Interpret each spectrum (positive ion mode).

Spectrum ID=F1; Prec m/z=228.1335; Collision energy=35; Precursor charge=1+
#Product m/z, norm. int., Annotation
70.0647, 9999, C4H8N+
84.0441, 249, 
86.0595, 319, 
100.0752, 329, 
112.0751, 281, 
114.0544, 605, C5H8NO2+
115.0860, 5873, C5H11N2O+
127.0859, 238, 
//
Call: Tentatively 1-[2-(propanoylamino)acetyl]pyrrolidine-2-carboxamide, CCC(=O)NCC(=O)N1CCCC1C(N)=O or a related isomer (C10H17N3O3, [M+H]+). Class: Carboxylic acids and derivatives. Confidence 0.51. Retention 3.4 min.
Structure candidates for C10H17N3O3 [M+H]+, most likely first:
1-[2-(propanoylamino)acetyl]pyrrolidine-2-carboxamide, CCC(=O)NCC(=O)N1CCCC1C(N)=O, p=0.51
other, p=0.49

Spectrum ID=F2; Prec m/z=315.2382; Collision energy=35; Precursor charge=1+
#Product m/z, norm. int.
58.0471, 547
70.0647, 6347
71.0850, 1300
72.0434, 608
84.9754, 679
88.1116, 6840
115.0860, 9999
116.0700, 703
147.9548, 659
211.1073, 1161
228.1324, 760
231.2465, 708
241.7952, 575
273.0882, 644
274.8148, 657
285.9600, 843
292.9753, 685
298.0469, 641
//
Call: Formula candidates: C15H31N4O3+ (score 0.63, explains 53%). If right, neutral C15H30N4O3, [M+H]+. If C15H31N4O3+: peaks explained: 228.1324 C10H18N3O3+, 116.0700 C5H10NO2+, 115.0860 C5H11N2O+, 88.1116 C5H14N+, 72.0434 C3H6NO+, 71.0850 C5H11+, 70.0647 C4H8N+. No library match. Retention 3.4 min.

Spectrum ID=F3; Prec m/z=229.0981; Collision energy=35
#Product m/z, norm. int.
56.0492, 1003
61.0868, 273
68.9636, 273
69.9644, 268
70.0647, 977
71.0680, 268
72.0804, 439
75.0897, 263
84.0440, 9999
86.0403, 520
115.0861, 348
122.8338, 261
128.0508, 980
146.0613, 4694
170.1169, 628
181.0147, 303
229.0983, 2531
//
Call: No formula scored well. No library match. Retention 3.5 min.

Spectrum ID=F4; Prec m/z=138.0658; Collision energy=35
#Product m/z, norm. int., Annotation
67.0416, 203, 
68.0491, 9999, C4H6N+
68.9732, 218, 
101.0938, 219, 
110.0707, 3474, C5H8N3+
138.0656, 1066, C6H8N3O+ (precursor)
//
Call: C6H8N3O+; most likely C6H7N3O as [M+H]+. No structure assigned. Confidence 0.72. Retention 3.5 min.
Structure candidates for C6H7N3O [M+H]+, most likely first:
4-cyclopropylimino-1H-pyrazol-5-one, O=C1NN=CC1=NC1CC1, p=0.15
1,3,4,5-tetrahydroimidazo[4,5-b]pyridin-2-one, O=c1[nH]c2c([nH]1)NCC=C2, p=0.05
other, p=0.80

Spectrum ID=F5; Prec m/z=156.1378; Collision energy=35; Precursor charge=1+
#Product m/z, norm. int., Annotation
55.0539, 395, 
58.0648, 9999, C3H8N+
70.0648, 452, C4H8N+
75.0313, 254, 
83.0489, 614, C5H7O+
86.0960, 688, C5H12N+
111.0910, 436, 
156.1374, 880, C9H18NO+ (precursor)
//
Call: Likely Triacetonamine, CC1(C)CC(=O)CC(C)(C)N1 (C9H17NO, [M+H]+). Class: Piperidines. Confidence 0.84. Retention 3.5 min.
Structure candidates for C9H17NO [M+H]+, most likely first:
Triacetonamine, CC1(C)CC(=O)CC(C)(C)N1, p=0.84
other, p=0.16

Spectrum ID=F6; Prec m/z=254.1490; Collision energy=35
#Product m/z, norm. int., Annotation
63.9540, 1072, 
68.9066, 1166, 
70.0647, 9999, C4H8N+
87.0434, 1359, C4H7O2+
112.0750, 1216, C6H10NO+
116.1045, 1455, 
172.0917, 1079, 
187.9284, 1051, 
241.8781, 1066, 
//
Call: Tentative composition C12H20N3O3+. Confidence 0.68. Retention 3.5 min.
Structure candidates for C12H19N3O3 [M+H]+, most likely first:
CC(=O)N1CCCC1C(=O)N1CCCC1C(N)=O, p=0.14
other, p=0.86

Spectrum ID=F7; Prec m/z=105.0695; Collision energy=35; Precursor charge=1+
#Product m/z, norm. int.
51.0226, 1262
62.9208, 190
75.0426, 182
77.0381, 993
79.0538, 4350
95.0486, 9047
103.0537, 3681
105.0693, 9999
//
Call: Ion formula C8H9+; adduct and structure open. Retention 3.7 min.

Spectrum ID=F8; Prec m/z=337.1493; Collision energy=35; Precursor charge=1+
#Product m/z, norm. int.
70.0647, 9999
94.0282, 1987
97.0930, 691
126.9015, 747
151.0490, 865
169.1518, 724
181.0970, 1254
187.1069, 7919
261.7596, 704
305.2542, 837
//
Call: Formula candidates: C15H21N4O5+ (score 0.50, explains 61%). If right, neutral C15H20N4O5, [M+H]+. If C15H21N4O5+: assigned ions: 187.1069 C8H15N2O3+, 181.0970 C9H13N2O2+, 151.0490 C7H7N2O2+, 94.0282 C5H4NO+, 70.0647 C4H8N+. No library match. Retention 3.7 min.

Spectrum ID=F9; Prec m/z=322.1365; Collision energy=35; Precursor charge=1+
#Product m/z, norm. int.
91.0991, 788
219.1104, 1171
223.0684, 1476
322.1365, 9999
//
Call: Tentative composition C13H21N3NaO5+. Retention 3.7 min.

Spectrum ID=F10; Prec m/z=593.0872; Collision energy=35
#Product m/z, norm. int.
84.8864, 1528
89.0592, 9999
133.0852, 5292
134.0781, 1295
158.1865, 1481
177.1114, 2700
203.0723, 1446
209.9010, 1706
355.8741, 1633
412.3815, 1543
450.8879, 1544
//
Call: No formula scored well. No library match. The spectrum may be mixed. Retention 3.7 min.

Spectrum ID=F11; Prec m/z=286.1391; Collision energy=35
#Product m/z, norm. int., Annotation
59.0600, 530, C2H7N2+
61.9343, 297, 
70.0648, 1402, C4H8N+
71.0680, 325, 
80.9691, 301, 
82.0646, 328, 
84.0804, 539, C5H10N+
84.8789, 305, 
85.0361, 366, 
98.0596, 616, C5H8NO+
128.0699, 9999, C6H10NO2+
156.0648, 375, 
165.1925, 331, 
166.0857, 349, 
//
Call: C12H20N3O5+; most likely C12H19N3O5 as [M+H]+. No structure assigned. Class: Carboxylic acids and derivatives. Confidence 0.76. Retention 3.7 min.

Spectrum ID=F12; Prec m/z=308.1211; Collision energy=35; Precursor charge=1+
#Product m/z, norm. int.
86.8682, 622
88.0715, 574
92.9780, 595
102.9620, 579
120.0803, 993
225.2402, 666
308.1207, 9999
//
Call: Ion formula C12H19N3NaO5+; adduct and structure open. This ion alone may not settle the call. Retention 3.7 min.

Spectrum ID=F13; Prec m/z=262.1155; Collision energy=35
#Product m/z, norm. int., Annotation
79.0355, 738, 
100.0752, 862, C5H10NO+
126.1523, 1023, 
134.0239, 831, C7H4NO2+
149.1143, 818, 
262.1153, 9999, C11H17N3NaO3+ (precursor)
//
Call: C11H17N3NaO3+; most likely C11H17N3O3 as [M+Na]+. No structure assigned. Class: Carboxylic acids and derivatives. This ion alone may not settle the call. Confidence 0.88. Retention 3.8 min.

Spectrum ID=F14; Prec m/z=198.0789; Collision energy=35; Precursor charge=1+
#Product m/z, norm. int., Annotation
58.0648, 1186, C3H8N+
59.0487, 1523, C3H7O+
59.0725, 384, 
60.0804, 1205, C3H10N+
68.0779, 269, 
70.0649, 334, 
85.0882, 1761, 
86.0596, 366, 
86.8707, 252, 
91.0538, 1376, 
100.1115, 8168, C6H14N+
100.8860, 296, 
111.8843, 283, 
112.8779, 292, 
118.1220, 9999, C6H16NO+
124.0751, 464, 
130.9507, 311, 
153.1106, 264, 
156.1013, 276, 
183.0734, 269, 
198.0787, 4699, C6H16NO4S+ (precursor)
//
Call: Tentative composition C6H16NO4S+. Class: Organic sulfuric acids and derivatives. Confidence 0.83. Retention 3.8 min.
Structure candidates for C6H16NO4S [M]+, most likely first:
CC(C[N+](C)(C)C)OS(=O)(=O)O (in silico), p=0.21
other, p=0.79

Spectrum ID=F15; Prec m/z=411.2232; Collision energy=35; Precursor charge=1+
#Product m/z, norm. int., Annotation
70.0648, 4279, C4H8N+
98.0596, 9999, C5H8NO+
116.0700, 5932, C5H10NO2+
126.0544, 5942, C6H8NO2+
144.0041, 1721, C3H2N3O4+
173.0914, 9877, C7H13N2O3+
177.8069, 1637, 
211.1433, 8671, C11H19N2O2+
234.0110, 1825, 
239.1380, 3601, C12H19N2O3+
246.0472, 2209, 
296.1589, 3242, C14H22N3O4+
325.6762, 1959, 
//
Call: Tentative composition C19H31N4O6+. Confidence 0.64. Retention 3.8 min.
Structure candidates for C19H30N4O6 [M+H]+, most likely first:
CC(C)CC(NC(=O)C1CCCN1C=O)C(=O)NCC(=O)N1CCCC1C(=O)O (in silico), p=0.09
CCC(C)C(NC(=O)C1CCCN1C=O)C(=O)NCC(=O)N1CCCC1C(=O)O (in silico), p=0.04
other, p=0.87

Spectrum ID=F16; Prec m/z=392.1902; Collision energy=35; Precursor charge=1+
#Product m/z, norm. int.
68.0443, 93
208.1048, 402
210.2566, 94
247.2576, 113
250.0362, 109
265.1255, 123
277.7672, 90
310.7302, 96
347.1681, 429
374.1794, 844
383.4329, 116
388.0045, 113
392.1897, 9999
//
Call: Tentative composition C16H27N5NaO5+. Retention 3.9 min.

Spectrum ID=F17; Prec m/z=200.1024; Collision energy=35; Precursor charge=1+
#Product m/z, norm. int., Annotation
57.0696, 297, 
70.0648, 4934, C4H8N+
98.0596, 9999, C5H8NO+
126.0544, 2690, C6H8NO2+
155.0809, 1061, C7H11N2O2+
182.0918, 307, 
183.0757, 499, C8H11N2O3+
//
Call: Tentatively N-(2-amino-2-oxoethyl)-1-formylpyrrolidine-2-carboxamide, NC(=O)CNC(=O)C1CCCN1C=O or a related isomer (C8H13N3O3, [M+H]+). Class: Carboxylic acids and derivatives. Confidence 0.59. Retention 3.9 min.
Structure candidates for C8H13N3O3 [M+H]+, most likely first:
N-(2-amino-2-oxoethyl)-1-formylpyrrolidine-2-carboxamide, NC(=O)CNC(=O)C1CCCN1C=O, p=0.59
2-(3-formyl-2,2-dimethyl-5-oxoimidazolidin-1-yl)acetamide, CC1(C)N(C=O)CC(=O)N1CC(N)=O, p=0.07
2-[[2-(2-oxopyrrolidin-1-yl)acetyl]amino]acetamide, NC(=O)CNC(=O)CN1CCCC1=O, p=0.06
other, p=0.28

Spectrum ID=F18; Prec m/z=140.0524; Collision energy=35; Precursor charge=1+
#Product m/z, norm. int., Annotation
54.0336, 92, C3H4N+
55.0175, 62, 
55.0540, 91, C4H7+
58.0649, 113, C3H8N+
70.0647, 196, C4H8N+
75.0093, 60, 
81.0331, 148, 
98.0054, 2027, C4H4NS+
99.0132, 928, 
116.0160, 788, 
116.9710, 90, 
125.0288, 144, 
140.0523, 9999, C7H10NS+ (precursor)
//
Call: Tentative composition C7H10NS+. Confidence 0.70. Retention 4.0 min.

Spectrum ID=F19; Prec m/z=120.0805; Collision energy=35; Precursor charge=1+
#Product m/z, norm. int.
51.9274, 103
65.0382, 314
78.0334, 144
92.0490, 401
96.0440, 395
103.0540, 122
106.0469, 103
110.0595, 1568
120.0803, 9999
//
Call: Ion formula C8H10N+; adduct and structure open. Retention 4.0 min.

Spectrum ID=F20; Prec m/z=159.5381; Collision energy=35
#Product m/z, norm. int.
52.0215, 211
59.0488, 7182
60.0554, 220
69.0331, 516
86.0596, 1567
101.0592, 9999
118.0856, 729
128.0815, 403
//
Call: No formula scored well. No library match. The spectrum may be mixed. Retention 4.1 min.

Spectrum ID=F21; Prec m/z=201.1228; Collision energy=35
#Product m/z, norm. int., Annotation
70.0647, 9999, C4H8N+
201.1225, 599, C9H17N2O3+ (precursor)
//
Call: Ion formula C9H17N2O3+; adduct and structure open. A better scan would help confirm this. Confidence 0.94. Retention 4.2 min.

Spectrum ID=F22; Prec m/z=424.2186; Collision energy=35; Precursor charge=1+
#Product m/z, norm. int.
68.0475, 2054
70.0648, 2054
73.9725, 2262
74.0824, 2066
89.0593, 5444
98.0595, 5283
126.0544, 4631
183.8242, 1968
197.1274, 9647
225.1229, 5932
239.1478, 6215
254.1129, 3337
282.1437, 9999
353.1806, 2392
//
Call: No formula scored well. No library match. Retention 4.2 min.

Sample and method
Organism: Homo sapiens
Mass spectrometer: Obitrap ID-X Tribrid
Study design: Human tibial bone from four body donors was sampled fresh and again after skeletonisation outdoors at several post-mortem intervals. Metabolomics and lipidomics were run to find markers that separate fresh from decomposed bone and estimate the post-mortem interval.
Sample: clinical group: deceased body donor; decomposition stage: Skeletonised; material: tibial bone; method: HILIC, positive ESI, metabolomics; time: 834 days post-mortem
Data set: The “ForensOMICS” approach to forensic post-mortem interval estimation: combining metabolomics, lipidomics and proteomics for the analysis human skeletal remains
